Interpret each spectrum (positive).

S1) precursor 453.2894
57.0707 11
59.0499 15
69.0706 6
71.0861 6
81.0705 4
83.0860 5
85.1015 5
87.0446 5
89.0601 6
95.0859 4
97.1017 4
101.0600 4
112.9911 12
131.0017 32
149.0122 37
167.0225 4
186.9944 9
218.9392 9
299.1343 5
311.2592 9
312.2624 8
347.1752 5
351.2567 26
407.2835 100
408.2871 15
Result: Low-mass fragments fit 89.0601 C4H9O2+, 85.1015 C6H13+, 83.0860 C6H11+, 71.0861 C5H11+, 69.0706 C5H9+, 59.0499 C3H7O+. No formula scored well. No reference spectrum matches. RT 39.2 min.

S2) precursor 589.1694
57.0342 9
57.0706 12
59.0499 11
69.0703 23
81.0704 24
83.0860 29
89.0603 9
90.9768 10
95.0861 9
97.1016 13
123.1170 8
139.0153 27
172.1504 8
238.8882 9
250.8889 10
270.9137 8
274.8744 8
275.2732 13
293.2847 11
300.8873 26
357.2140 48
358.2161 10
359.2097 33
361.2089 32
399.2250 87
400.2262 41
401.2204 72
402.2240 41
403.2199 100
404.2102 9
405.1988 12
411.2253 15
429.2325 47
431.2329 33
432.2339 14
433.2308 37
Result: Low-mass fragments fit 123.1170 C9H15+, 97.1016 C7H13+, 95.0861 C7H11+, 89.0603 C4H9O2+, 83.0860 C6H11+, 81.0704 C6H9+, 69.0703 C5H9+, 59.0499 C3H7O+, 57.0706 C4H9+, 57.0342 C3H5O+. No formula scored well. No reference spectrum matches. RT 39.2 min.

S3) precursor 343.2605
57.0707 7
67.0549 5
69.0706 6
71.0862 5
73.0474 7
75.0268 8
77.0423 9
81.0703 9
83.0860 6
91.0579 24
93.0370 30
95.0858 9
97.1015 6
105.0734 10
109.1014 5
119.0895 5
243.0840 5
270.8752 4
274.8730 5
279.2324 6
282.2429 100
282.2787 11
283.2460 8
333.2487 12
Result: Composition C21H36NaO2+; not identified further. This ion alone may not settle the call. Some main peaks are unassigned, so the spectrum may be mixed. RT 39.2 min.

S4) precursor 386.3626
55.0550 9 C4H7+
57.0343 33 C3H5O+
57.0707 21 C4H9+
59.0498 9 C3H7O+
60.0815 21
67.0549 20 C5H7+
69.0705 29 C5H9+
71.0863 16 C5H11+
75.0446 50 C3H7O2+
81.0704 41 C6H9+
83.0861 36 C6H11+
84.9602 7
85.1018 10 C6H13+
95.0860 57 C7H11+
97.1016 35 C7H13+
109.1015 39 C8H13+
111.1169 20 C8H15+
121.1014 8 C9H13+
123.1170 23 C9H15+
135.1172 8 C10H15+
137.1323 10 C10H17+
149.0234 28
191.0314 6
212.9523 19
247.0946 16
256.9420 19
263.0893 14
274.9529 100
287.1464 69
320.1427 9
321.1413 8
341.2343 9
359.2477 8
368.2008 14
369.1947 24
384.1956 8
Result: Best ion formula, uncertain: C23H48NO3+. RT 39.3 min.

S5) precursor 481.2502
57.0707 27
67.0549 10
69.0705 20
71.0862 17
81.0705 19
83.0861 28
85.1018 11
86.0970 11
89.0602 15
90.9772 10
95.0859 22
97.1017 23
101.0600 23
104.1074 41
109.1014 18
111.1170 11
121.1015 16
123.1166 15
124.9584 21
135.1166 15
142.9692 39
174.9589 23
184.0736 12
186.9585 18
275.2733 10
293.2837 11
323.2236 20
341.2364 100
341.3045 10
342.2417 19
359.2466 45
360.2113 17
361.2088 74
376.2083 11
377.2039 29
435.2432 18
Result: Low-mass fragments fit 135.1166 C10H15+, 123.1166 C9H15+, 121.1015 C9H13+, 111.1170 C8H15+, 109.1014 C8H13+, 104.1074 C5H14NO+, 101.0600 C5H9O2+, 97.1017 C7H13+, 95.0859 C7H11+, 89.0602 C4H9O2+, 86.0970 C5H12N+, 85.1018 C6H13+, 83.0861 C6H11+, 81.0705 C6H9+, 71.0862 C5H11+, 69.0705 C5H9+, 67.0549 C5H7+. Commonly read as 104.1074 (choline), though other structures fit. No formula scored well. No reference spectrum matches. RT 39.3 min.

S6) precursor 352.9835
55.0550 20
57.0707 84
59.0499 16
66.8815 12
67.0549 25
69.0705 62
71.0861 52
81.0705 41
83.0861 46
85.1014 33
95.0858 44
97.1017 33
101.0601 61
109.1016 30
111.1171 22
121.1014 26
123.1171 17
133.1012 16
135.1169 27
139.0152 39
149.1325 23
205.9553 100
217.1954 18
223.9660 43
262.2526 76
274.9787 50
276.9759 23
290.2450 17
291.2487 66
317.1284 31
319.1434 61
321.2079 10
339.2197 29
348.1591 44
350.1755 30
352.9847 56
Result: Low-mass fragments fit 149.1325 C11H17+, 135.1169 C10H15+, 133.1012 C10H13+, 123.1171 C9H15+, 121.1014 C9H13+, 111.1171 C8H15+, 109.1016 C8H13+, 101.0601 C5H9O2+, 97.1017 C7H13+, 95.0858 C7H11+, 85.1014 C6H13+, 83.0861 C6H11+, 81.0705 C6H9+, 71.0861 C5H11+, 69.0705 C5H9+, 67.0549 C5H7+, 59.0499 C3H7O+, 57.0707 C4H9+, 55.0550 C4H7+. No formula scored well. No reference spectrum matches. RT 39.3 min.

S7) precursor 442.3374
57.0342 7 C3H5O+
57.0707 8 C4H9+
59.0499 100 C3H7O+
66.8894 9
69.0705 8 C5H9+
71.0862 7 C5H11+
81.0704 7 C6H9+
83.0862 5 C6H11+
85.1016 4 C6H13+
86.0969 13
90.9772 11
95.0859 6 C7H11+
97.1016 6 C7H13+
98.9846 4
104.1073 7
117.0912 34 C6H13O2+
139.0155 6
175.1332 7 C9H19O3+
184.0734 13 C9H12O4+•
Result: [M+NH4]+ of C21H44O8; probably PPG (7), CC(O)COC(C)COC(C)COC(C)COC(C)COC(C)COC(C)CO or a near isomer. RT 39.3 min.
Candidates for C21H44O8 [M+NH4]+, with the chance of each: 0.32 PPG (7), CC(O)COC(C)COC(C)COC(C)COC(C)COC(C)COC(C)CO; 0.06 CC(O)COCC(C)OCC(C)OCC(C)OCC(C)OCC(C)OCC(C)O; 0.62 something else

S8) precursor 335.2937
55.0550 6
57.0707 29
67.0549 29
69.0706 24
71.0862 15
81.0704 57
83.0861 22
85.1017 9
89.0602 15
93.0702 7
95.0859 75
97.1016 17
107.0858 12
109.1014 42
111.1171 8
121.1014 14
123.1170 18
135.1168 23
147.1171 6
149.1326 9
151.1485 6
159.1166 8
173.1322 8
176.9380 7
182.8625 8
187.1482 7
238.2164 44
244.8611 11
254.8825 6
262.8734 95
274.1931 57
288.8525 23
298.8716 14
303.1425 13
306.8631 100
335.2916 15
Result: Low-mass fragments fit 151.1485 C11H19+, 149.1326 C11H17+, 147.1171 C11H15+, 135.1168 C10H15+, 123.1170 C9H15+, 121.1014 C9H13+, 111.1171 C8H15+, 109.1014 C8H13+, 107.0858 C8H11+, 97.1016 C7H13+, 95.0859 C7H11+, 93.0702 C7H9+, 89.0602 C4H9O2+, 85.1017 C6H13+, 83.0861 C6H11+, 81.0704 C6H9+, 71.0862 C5H11+, 69.0706 C5H9+, 67.0549 C5H7+, 57.0707 C4H9+, 55.0550 C4H7+. Commonly read as 89.0602 (polyethylene glycol unit), though other structures fit. No formula scored well. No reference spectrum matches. RT 39.3 min.

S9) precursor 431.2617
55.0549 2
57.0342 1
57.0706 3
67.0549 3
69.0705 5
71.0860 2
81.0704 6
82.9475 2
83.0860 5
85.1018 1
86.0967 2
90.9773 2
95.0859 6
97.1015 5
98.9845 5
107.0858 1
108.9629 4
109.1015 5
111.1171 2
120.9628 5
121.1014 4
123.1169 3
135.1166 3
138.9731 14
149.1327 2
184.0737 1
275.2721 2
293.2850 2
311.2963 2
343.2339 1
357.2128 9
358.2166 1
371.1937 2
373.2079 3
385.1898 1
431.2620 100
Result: Low-mass fragments fit 149.1327 C11H17+, 135.1166 C10H15+, 123.1169 C9H15+, 121.1014 C9H13+, 111.1171 C8H15+, 109.1015 C8H13+, 107.0858 C8H11+, 97.1015 C7H13+, 95.0859 C7H11+, 86.0967 C5H12N+, 85.1018 C6H13+, 83.0860 C6H11+, 81.0704 C6H9+, 71.0860 C5H11+, 69.0705 C5H9+, 67.0549 C5H7+, 57.0706 C4H9+, 57.0342 C3H5O+, 55.0549 C4H7+. No formula scored well. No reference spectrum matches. RT 39.3 min.

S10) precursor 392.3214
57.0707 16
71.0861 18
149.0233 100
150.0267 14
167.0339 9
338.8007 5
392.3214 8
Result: Low-mass fragments fit 71.0861 C5H11+, 57.0707 C4H9+. No formula scored well. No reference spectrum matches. RT 39.3 min.

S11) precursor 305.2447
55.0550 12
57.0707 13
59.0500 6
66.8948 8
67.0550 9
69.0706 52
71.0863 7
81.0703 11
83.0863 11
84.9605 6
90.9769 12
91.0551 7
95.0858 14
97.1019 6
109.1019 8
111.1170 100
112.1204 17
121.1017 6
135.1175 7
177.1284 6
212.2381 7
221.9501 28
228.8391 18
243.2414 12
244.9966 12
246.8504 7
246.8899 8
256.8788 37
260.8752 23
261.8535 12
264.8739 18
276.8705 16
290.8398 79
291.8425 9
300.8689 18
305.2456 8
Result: Low-mass fragments fit 111.1170 C8H15+, 109.1019 C8H13+, 97.1019 C7H13+, 95.0858 C7H11+, 91.0551 C7H7+, 83.0863 C6H11+, 81.0703 C6H9+, 71.0863 C5H11+, 69.0706 C5H9+, 67.0550 C5H7+, 57.0707 C4H9+, 55.0550 C4H7+. No formula scored well. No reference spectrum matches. RT 39.4 min.

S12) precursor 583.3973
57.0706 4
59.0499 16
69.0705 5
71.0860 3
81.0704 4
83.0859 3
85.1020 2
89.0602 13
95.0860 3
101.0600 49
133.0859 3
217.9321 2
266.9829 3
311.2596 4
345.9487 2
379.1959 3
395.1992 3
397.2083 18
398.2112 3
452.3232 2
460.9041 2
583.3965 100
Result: Low-mass fragments fit 101.0600 C5H9O2+, 95.0860 C7H11+, 89.0602 C4H9O2+, 83.0859 C6H11+, 81.0704 C6H9+, 71.0860 C5H11+, 69.0705 C5H9+, 59.0499 C3H7O+, 57.0706 C4H9+. Commonly read as 89.0602 (polyethylene glycol unit), though other structures fit. No formula scored well. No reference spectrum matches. RT 39.4 min.

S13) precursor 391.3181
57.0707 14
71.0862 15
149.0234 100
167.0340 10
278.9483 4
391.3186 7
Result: Low-mass fragments fit 71.0862 C5H11+, 57.0707 C4H9+. Candidate ion formulas, none certain: C23H44NaO3+ 0.10. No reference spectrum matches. RT 39.4 min.

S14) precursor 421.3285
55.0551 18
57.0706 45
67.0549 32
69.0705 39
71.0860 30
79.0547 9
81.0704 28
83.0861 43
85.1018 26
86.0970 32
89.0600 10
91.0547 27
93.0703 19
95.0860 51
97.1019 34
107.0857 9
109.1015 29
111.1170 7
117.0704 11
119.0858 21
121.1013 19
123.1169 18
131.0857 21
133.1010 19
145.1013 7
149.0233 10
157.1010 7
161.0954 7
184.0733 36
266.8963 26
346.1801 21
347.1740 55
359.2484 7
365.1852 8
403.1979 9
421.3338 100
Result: Low-mass fragments fit 157.1010 C12H13+, 145.1013 C11H13+, 133.1010 C10H13+, 131.0857 C10H11+, 123.1169 C9H15+, 121.1013 C9H13+, 119.0858 C9H11+, 117.0704 C9H9+, 111.1170 C8H15+, 109.1015 C8H13+, 107.0857 C8H11+, 97.1019 C7H13+, 95.0860 C7H11+, 93.0703 C7H9+, 91.0547 C7H7+, 89.0600 C4H9O2+, 86.0970 C5H12N+, 85.1018 C6H13+, 83.0861 C6H11+, 81.0704 C6H9+, 79.0547 C6H7+, 71.0860 C5H11+, 69.0705 C5H9+, 67.0549 C5H7+, 57.0706 C4H9+, 55.0551 C4H7+. Commonly read as 91.0547 (benzyl or tropylium), 89.0600 (polyethylene glycol unit), though other structures fit. No formula scored well. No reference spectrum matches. RT 39.4 min.

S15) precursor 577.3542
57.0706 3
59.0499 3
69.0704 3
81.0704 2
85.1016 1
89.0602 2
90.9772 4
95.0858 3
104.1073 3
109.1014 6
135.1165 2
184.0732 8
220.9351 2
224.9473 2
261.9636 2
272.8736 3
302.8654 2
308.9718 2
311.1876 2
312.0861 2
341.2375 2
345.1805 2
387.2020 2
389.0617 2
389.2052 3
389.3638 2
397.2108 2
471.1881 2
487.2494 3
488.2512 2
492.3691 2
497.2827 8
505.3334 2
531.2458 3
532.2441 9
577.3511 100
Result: Low-mass fragments fit 109.1014 C8H13+, 104.1073 C5H14NO+, 95.0858 C7H11+, 89.0602 C4H9O2+, 85.1016 C6H13+, 81.0704 C6H9+, 69.0704 C5H9+, 59.0499 C3H7O+, 57.0706 C4H9+. Commonly read as 104.1073 (choline), 89.0602 (polyethylene glycol unit), though other structures fit. No formula scored well. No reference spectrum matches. RT 39.5 min.

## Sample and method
Sample origin: Bathymodiolus azoricus
Instrument: Q Exactive
Preparation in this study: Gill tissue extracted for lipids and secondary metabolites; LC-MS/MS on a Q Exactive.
This injection: material: gill tissue
Project: Bathymodiolus comp
Accession: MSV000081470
